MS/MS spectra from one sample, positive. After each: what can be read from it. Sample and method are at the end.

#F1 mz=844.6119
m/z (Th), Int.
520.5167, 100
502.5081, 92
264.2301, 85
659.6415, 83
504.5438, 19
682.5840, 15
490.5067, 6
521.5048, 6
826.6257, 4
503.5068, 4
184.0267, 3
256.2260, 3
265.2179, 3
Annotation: The ion is C46H86NO12+. A better scan would help confirm this. Observed at 2190 s.

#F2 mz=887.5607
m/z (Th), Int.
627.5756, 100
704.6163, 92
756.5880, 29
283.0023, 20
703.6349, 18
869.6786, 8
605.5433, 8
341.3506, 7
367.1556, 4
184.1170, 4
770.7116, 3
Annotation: The ion is C45H85NaO13P+. A better scan would help confirm this. Observed at 2198 s.

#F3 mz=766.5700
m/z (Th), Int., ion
625.5491, 100, 
184.0266, 74, 
624.5533, 11, 
623.5562, 8, 
707.5011, 5, C41H72O7P+ (C3H9N lost)
626.2519, 3, 
Annotation: Best ion formula, uncertain: C44H81NO7P+. A better scan would help confirm this. Estimated probability 0.55. Observed at 2212 s.

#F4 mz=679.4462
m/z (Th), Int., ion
511.2601, 100, C30H40O5P+ (C12H24 lost)
567.3225, 44, C34H48O5P+ (C8H16 lost)
455.1972, 23, C26H32O5P+
184.0731, 10, 
623.3848, 10, C38H56O5P+ (C4H8 lost)
399.1339, 3, 
Annotation: Ion C42H64O5P+, likely [M+H]+ of C42H63O5P; structure open. Likely class: Organic phosphoric acids and derivatives. Estimated probability 0.81. Observed at 2232 s.

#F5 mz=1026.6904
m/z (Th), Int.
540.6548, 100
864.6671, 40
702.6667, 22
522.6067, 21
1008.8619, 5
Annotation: Best ion formula, uncertain: C52H100NO18+. A better scan would help confirm this. Some main peaks are unassigned, so the spectrum may be mixed. Observed at 2246 s.

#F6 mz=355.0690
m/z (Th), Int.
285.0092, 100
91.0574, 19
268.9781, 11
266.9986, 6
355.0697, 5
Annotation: Reads as siloxane background ion. Estimated probability 0.95. Observed at 2249 s.

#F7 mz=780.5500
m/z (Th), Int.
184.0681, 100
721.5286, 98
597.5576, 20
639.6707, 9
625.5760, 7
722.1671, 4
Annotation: Best ion formula, uncertain: C44H79NO8P+. Some main peaks are unassigned, so the spectrum may be mixed. Observed at 2251 s.

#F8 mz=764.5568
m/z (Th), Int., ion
183.9997, 100, C3H7NO6P+
623.5314, 38, 
524.3101, 11, 
Annotation: Ion C44H79NO7P+, likely [M+H]+ of C44H78NO7P; structure open. Estimated probability 0.81. Observed at 2254 s.

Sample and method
Species: Homo sapiens
Mass spectrometer: LTQ Orbitrap Velos
Preparation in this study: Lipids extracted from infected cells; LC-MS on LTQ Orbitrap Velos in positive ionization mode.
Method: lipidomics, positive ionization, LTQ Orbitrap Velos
Treatment: icSARS-CoV delta ORF6 mutant infection
Time: 12 h post-infection
Material: cells
Strain: 2B4
Dose: MOI 5
Project: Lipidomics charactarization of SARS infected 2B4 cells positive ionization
